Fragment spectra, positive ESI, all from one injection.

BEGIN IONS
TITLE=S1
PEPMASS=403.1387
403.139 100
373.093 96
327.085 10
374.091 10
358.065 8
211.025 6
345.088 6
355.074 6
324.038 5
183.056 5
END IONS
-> [M+H]+ of C21H22O8; a weak lead is Nobiletin, COc1ccc(-c2cc(=O)c3c(OC)c(OC)c(OC)c(OC)c3o2)cc1OC or something close to it. Class: Flavonoids. tR 5.3 min.
Candidates for C21H22O8 [M+H]+, with the chance of each: Nobiletin, COc1ccc(-c2cc(=O)c3c(OC)c(OC)c(OC)c(OC)c3o2)cc1OC 0.26; COc1ccc(OC)c(-c2cc(=O)c3c(OC)c(OC)c(OC)c(OC)c3o2)c1 0.06; Hexamethylquercetagetin, COc1ccc(-c2oc3cc(OC)c(OC)c(OC)c3c(=O)c2OC)cc1OC 0.04; not listed 0.64

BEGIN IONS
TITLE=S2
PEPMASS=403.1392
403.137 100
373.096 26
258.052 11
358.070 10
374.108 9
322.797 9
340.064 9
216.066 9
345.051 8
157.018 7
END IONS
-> The ion is C21H23O8+. A better scan would help confirm this. tR 5.3 min.

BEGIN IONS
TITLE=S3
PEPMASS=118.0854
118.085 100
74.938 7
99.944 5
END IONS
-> Best ion formula, uncertain: C5H12NO2+. A better scan would help confirm this. tR 5.4 min.

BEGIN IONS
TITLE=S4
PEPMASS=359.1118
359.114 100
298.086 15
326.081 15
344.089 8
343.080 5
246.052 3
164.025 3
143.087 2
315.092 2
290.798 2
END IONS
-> Likely formula C19H18O7 ([M+H]+, ion C19H19O7+). tR 5.6 min.

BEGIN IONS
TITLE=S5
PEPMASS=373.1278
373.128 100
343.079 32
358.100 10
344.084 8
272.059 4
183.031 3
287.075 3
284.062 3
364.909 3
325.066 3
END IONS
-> Likely formula C20H20O7 ([M+H]+, ion C20H21O7+). tR 5.7 min.

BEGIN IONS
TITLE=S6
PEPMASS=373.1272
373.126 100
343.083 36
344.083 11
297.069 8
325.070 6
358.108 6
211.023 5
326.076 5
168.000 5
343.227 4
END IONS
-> Fragments: 343.083 C18H15O7+, 325.070 C18H13O6+, 211.023 C9H7O6+. [M+H]+ of C20H20O7; a weak lead is Tangeritin, COc1ccc(-c2cc(=O)c3c(OC)c(OC)c(OC)c(OC)c3o2)cc1 or something close to it. Class: Flavonoids. tR 5.7 min.
Candidates for C20H20O7 [M+H]+, with the chance of each: Tangeritin, COc1ccc(-c2cc(=O)c3c(OC)c(OC)c(OC)c(OC)c3o2)cc1 0.11; Sinensetin, COc1ccc(-c2cc(=O)c3c(OC)c(OC)c(OC)cc3o2)cc1OC 0.03; not listed 0.86

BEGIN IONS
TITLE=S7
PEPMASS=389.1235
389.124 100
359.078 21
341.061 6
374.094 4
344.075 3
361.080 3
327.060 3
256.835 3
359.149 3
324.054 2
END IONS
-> Likely formula C20H20O8 ([M+H]+, ion C20H21O8+). tR 6.0 min.

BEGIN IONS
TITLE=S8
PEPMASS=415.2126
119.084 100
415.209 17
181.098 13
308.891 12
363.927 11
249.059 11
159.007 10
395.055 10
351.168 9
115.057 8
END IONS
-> Likely formula C24H30O6 ([M+H]+, ion C24H31O6+). Some main peaks are unassigned, so the spectrum may be mixed. tR 6.2 min.

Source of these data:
Organism or sample type: Citrus sinensis
Instrument: maXis 4G
This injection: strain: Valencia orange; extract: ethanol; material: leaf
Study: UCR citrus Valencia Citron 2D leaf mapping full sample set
